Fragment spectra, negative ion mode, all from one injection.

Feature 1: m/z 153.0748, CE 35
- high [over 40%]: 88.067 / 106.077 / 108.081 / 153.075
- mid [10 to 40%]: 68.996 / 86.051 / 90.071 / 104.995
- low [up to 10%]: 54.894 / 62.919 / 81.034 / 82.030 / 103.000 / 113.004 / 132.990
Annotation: Not annotated. Retention 274 s.

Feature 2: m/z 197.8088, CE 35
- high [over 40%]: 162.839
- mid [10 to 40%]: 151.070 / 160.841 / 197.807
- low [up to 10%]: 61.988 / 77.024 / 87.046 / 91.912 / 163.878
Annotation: Likely inorganic or metal-containing ion. This scan alone may not settle the call. Retention 274 s.

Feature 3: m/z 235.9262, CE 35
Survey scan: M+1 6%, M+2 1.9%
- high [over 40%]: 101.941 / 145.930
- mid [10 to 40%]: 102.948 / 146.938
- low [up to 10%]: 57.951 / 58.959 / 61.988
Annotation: Likely inorganic or metal-containing ion. Retention 274 s.

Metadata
Sample origin: Homo sapiens
Instrument: Thermo Orbitrap Fusion Lumos Tribrid
Method: reversed-phase negative mode
Clinical group: leukemia
Material: pre-infusion CD19 CAR-T cells
Sample: outcome: Short term responders; sample source: CAR-T cells
Data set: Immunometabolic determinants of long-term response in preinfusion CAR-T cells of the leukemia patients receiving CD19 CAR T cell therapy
